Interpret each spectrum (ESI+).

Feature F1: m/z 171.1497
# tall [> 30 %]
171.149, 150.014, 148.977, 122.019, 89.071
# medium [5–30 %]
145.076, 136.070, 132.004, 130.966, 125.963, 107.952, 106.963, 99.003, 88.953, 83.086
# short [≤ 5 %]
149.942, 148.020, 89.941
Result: Tentative composition C9H19N2O+. This spectrum alone may not be enough to confirm it. Some main peaks are unassigned, so the spectrum may be mixed. tR 2.9 min.

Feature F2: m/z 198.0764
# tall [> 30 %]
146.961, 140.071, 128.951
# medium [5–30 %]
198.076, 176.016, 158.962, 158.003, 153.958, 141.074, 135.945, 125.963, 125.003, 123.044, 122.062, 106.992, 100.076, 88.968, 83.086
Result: Tentative composition C9H12NO4+. This spectrum alone may not be enough to confirm it. Some main peaks are unassigned, so the spectrum may be mixed. tR 3.0 min.

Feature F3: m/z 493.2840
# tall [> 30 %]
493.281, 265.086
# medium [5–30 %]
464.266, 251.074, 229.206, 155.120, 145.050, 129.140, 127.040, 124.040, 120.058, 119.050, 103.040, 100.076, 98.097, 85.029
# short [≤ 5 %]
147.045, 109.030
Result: By mass alone: 103.040 C4H7O3+, 100.076 C5H10NO+, 98.097 C6H12N+, 85.029 C4H5O2+. tR 3.0 min.

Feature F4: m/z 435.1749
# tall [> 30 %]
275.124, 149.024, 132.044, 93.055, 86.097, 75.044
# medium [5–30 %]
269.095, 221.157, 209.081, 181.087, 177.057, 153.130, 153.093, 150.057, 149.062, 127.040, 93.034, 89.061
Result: Tentative composition C21H27N2O8+. A better scan would help confirm this. tR 3.0 min.
Structure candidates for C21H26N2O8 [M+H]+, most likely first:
- O=C(Nc1ccc(Cc2ccc(NC(=O)OCC(O)CO)cc2)cc1)OCC(O)CO (in silico): 0.13
- not listed: 0.87
Peak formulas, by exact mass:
- 275.124 C11H19N2O6+
- 269.095 C20H13O+
- 209.081 C11H13O4+
- 181.087 C10H13O3+
- 177.057 C13H7N+•
- 149.024 C8H5O3+
- 132.044 C8H6NO+
- 93.055 C3H9O3+
- 93.034 C6H5O+
- 89.061 C4H9O2+
- 86.097 C5H12N+
- 75.044 C3H7O2+

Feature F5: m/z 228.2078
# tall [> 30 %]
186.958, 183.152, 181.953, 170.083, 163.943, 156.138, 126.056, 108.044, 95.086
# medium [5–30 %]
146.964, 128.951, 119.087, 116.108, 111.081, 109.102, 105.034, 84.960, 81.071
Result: Tentative composition C12H26N3O+. A better scan would help confirm this. tR 3.0 min.

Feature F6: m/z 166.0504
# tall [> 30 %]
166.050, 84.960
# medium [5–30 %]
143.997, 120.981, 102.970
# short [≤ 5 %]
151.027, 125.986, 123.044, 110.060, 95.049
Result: Reads as calcium adduct ion (CaC2H12N3O3+). tR 3.0 min.

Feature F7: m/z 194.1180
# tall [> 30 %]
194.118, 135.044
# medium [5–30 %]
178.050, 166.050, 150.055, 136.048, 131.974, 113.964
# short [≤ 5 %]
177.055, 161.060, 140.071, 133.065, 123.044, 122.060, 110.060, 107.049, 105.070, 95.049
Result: Ion C11H16NO2+, likely [M+H]+ of C11H15NO2; structure open. tR 3.0 min.
Peak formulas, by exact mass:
- 194.118 C11H16NO2+ (precursor)
- 150.055 C8H8NO2+ loss of C3H8
- 135.044 C8H7O2+ loss of C3H9N
- 122.060 C7H8NO+ loss of C4H8O
- 110.060 C6H8NO+ loss of C5H8O
- 107.049 C7H7O+ loss of C4H9NO
- 105.070 C8H9+ loss of C3H7NO2
- 95.049 C6H7O+ loss of C5H9NO

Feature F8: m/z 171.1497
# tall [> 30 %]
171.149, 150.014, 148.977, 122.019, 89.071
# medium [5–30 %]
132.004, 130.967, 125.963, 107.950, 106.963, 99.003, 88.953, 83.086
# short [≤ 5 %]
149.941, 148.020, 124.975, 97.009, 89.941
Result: Tentative composition C9H19N2O+. This spectrum alone may not be enough to confirm it. Some main peaks are unassigned, so the spectrum may be mixed. tR 3.0 min.

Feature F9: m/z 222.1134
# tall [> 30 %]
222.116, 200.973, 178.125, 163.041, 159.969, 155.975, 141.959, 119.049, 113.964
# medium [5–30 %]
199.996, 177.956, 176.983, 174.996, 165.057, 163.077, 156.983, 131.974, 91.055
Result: By mass alone: 91.055 C7H7+. Commonly read as 91.055 (benzyl or tropylium), though other structures fit. tR 3.0 min.

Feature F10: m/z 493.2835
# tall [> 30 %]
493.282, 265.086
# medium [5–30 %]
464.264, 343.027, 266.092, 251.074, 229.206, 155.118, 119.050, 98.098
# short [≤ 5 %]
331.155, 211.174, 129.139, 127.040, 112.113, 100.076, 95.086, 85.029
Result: Ion C28H37N4O4+, likely [M+H]+ of C28H36N4O4; structure open. A better scan would help confirm this. tR 3.1 min.
Structure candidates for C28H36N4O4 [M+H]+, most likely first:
- O=C1C2c3cc(ccc3OC2c2ccc(O)cc2)C2CC(O)=NCCCN1CCCCNCCCN2: 0.27
- O=C1CC2NCCCCNCCCN(CCCN1)C(=O)C1c3cc2ccc3OC1c1ccc(O)cc1: 0.06
- O=C1CC2NCCCNCCCCN(CCCN1)C(=O)C=Cc1ccc(O)c(c1)Oc1ccc2cc1: 0.06
- O=C1CC2NCCCNCCCCN(CCCN1)C(=O)C1c3c(cccc32)OC1c1ccc(O)cc1: 0.05
- not listed: 0.56
Peak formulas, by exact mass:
- 493.282 C28H37N4O4+ (precursor)
- 331.155 C20H19N4O+
- 265.086 C17H13O3+
- 155.118 C8H15N2O+
- 129.139 C7H17N2+
- 119.050 C8H7O+
- 112.113 C7H14N+
- 100.076 C5H10NO+
- 95.086 C7H11+
- 85.029 C4H5O2+

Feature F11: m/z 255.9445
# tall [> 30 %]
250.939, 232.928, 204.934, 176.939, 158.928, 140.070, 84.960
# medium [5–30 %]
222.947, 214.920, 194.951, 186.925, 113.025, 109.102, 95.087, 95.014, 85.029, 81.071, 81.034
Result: Likely inorganic or metal-containing ion. tR 3.1 min.

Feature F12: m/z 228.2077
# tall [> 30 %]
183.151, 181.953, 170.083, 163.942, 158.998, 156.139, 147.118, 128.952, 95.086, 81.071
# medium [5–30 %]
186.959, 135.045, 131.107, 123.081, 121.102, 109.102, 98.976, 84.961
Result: Tentative composition C12H26N3O+. A better scan would help confirm this. tR 3.1 min.

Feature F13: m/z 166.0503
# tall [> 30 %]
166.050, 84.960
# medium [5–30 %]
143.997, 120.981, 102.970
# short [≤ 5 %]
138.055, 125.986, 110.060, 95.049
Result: Reads as calcium adduct ion (CaC2H12N3O3+). tR 3.1 min.

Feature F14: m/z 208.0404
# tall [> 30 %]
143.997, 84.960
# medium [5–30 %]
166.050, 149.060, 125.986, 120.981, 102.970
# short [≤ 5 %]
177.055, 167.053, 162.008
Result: Reads as calcium adduct ion (CaC7H10N3O2+). A better scan would help confirm this. tR 3.1 min.

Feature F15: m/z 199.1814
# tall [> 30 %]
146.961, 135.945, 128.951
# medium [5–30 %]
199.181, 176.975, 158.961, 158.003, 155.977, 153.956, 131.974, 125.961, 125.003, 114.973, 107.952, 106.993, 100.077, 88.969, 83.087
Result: Tentative composition C11H23N2O+. This spectrum alone may not be enough to confirm it. Some main peaks are unassigned, so the spectrum may be mixed. tR 3.1 min.

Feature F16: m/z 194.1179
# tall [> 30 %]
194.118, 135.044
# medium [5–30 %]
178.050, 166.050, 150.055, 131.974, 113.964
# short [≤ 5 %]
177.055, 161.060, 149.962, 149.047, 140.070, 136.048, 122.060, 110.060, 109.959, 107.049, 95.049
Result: Ion C11H16NO2+, likely [M+H]+ of C11H15NO2; structure open. tR 3.1 min.
Peak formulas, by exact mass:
- 194.118 C11H16NO2+ (precursor)
- 150.055 C8H8NO2+ loss of C3H8
- 135.044 C8H7O2+ loss of C3H9N
- 122.060 C7H8NO+ loss of C4H8O
- 110.060 C6H8NO+ loss of C5H8O
- 107.049 C7H7O+ loss of C4H9NO
- 95.049 C6H7O+ loss of C5H9NO

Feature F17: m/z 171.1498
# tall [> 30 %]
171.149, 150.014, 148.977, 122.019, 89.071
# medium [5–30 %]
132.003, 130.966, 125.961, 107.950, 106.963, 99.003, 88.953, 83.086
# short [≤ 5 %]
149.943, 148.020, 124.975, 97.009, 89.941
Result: Tentative composition C9H19N2O+. This spectrum alone may not be enough to confirm it. Some main peaks are unassigned, so the spectrum may be mixed. tR 3.1 min.

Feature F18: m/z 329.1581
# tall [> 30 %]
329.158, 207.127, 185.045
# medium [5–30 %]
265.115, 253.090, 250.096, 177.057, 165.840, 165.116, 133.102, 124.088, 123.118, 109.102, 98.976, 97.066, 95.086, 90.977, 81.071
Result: Tentative composition C14H26NaO7+. A better scan would help confirm this. tR 3.2 min.

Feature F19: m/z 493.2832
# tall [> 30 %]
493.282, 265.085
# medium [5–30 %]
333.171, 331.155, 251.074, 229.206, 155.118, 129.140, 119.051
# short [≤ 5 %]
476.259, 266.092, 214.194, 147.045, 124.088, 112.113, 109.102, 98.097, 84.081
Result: [M+H]+ of C28H36N4O4; a weak lead is O=C1C2c3cc(ccc3OC2c2ccc(O)cc2)C2CC(O)=NCCCN1CCCCNCCCN2 or something close to it. Class: 2-arylbenzofuran flavonoids. tR 3.2 min.
Structure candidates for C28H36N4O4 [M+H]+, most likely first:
- O=C1C2c3cc(ccc3OC2c2ccc(O)cc2)C2CC(O)=NCCCN1CCCCNCCCN2: 0.37
- O=C1CC2NCCCCNCCCN(CCCN1)C(=O)C1c3cc2ccc3OC1c1ccc(O)cc1: 0.08
- O=C1CC2NCCCNCCCCN(CCCN1)C(=O)C=Cc1ccc(O)c(c1)Oc1ccc2cc1: 0.08
- O=C1CC2NCCCNCCCCN(CCCN1)C(=O)C1c3c(cccc32)OC1c1ccc(O)cc1: 0.06
- not listed: 0.41
Peak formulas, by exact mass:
- 493.282 C28H37N4O4+ (precursor)
- 333.171 C20H21N4O+
- 331.155 C20H19N4O+
- 266.092 C15H12N3O2+
- 265.085 C17H13O3+
- 155.118 C8H15N2O+
- 112.113 C7H14N+
- 109.102 C8H13+
- 98.097 C6H12N+
- 84.081 C5H10N+

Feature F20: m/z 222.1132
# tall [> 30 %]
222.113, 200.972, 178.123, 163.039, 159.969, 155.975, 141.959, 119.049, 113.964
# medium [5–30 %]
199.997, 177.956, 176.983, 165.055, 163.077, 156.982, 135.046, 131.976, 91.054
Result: Tentative composition C12H16NO3+. Some main peaks are unassigned, so the spectrum may be mixed. tR 3.2 min.

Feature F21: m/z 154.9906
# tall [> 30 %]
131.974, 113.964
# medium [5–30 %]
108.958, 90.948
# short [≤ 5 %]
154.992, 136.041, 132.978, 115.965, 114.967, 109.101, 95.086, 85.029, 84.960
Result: Likely inorganic or metal-containing ion. tR 3.2 min.

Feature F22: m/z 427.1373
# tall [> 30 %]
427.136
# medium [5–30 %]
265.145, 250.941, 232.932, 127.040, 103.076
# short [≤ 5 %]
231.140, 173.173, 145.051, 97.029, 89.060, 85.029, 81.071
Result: By mass alone: 127.040 C6H7O3+, 103.076 C5H11O2+, 97.029 C5H5O2+, 89.060 C4H9O2+, 85.029 C4H5O2+, 81.071 C6H9+. Commonly read as 89.060 (polyethylene glycol unit), though other structures fit. tR 3.2 min.

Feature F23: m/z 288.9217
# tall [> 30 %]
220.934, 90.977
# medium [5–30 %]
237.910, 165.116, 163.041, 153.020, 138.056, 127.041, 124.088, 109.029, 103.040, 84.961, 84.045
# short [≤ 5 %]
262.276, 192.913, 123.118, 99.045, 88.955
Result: Likely inorganic or metal-containing ion. A better scan would help confirm this. tR 3.2 min.

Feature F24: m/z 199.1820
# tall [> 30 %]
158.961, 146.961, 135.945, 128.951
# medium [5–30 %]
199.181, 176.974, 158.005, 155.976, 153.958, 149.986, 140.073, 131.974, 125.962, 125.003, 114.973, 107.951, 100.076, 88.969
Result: Not annotated. tR 3.2 min.

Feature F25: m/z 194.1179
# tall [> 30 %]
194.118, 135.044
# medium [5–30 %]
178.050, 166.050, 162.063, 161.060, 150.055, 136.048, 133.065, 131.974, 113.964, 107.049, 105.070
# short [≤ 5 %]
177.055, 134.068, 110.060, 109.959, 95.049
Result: Ion C11H16NO2+, likely [M+H]+ of C11H15NO2; structure open. tR 3.2 min.
Peak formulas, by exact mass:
- 194.118 C11H16NO2+ (precursor)
- 150.055 C8H8NO2+ loss of C3H8
- 135.044 C8H7O2+ loss of C3H9N
- 133.065 C9H9O+ loss of C2H7NO
- 110.060 C6H8NO+ loss of C5H8O
- 107.049 C7H7O+ loss of C4H9NO
- 105.070 C8H9+ loss of C3H7NO2
- 95.049 C6H7O+ loss of C5H9NO

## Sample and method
Organism or sample type: Zea mays with Bacillus subtilis
Instrument: Q-Exactive
Preparation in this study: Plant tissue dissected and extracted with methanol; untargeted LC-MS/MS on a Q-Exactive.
Treatment: Bacillus subtilis inoculation
Extract: methanol
Material: corn plant tissue
Data set: Corn-Bacillus Interaction V
Repository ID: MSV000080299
